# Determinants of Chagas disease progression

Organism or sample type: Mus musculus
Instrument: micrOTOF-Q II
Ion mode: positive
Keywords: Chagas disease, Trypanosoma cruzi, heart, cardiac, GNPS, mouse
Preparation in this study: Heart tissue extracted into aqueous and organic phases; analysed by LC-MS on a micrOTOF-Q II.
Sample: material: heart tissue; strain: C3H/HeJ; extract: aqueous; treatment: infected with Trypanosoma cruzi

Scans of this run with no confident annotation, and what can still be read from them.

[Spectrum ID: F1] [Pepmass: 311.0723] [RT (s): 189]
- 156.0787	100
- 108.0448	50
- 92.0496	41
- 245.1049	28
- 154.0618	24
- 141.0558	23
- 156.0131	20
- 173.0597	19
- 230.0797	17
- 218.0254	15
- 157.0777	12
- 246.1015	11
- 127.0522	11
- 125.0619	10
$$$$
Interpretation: Formula candidates: C13H15N2O5S+ (score 0.26, explains 90%). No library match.

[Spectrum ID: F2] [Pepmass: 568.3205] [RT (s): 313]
- 184.0748	100
- 125.0002	21 [C2H6O4P+]
- 104.1084	20 [C5H14NO+]
- 185.0766	14
- 550.3345	4
- 86.0960	4 [C5H12N+]
- 258.1072	4
- 551.3254	2
$$$$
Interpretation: Tentatively the lipid PC 18:1;O2 (C26H50NO10P, [M+H]+). A better scan would help confirm this.

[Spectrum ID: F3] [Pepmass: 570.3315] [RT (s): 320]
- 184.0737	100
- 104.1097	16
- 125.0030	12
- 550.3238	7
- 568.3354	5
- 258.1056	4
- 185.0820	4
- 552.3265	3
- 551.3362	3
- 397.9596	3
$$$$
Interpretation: Tentatively the lipid PC 18:1;O2 (C26H50NO10P, [M+H]+). What was isolated is the M+2 isotope of that ion.

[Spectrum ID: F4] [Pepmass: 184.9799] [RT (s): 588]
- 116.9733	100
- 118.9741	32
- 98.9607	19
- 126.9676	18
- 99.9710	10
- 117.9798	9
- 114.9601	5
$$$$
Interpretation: Likely inorganic or metal-containing ion.

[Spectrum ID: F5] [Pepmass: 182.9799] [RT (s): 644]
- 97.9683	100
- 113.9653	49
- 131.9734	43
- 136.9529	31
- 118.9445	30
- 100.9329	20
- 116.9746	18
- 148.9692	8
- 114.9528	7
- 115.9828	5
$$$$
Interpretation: Likely inorganic or metal-containing ion.
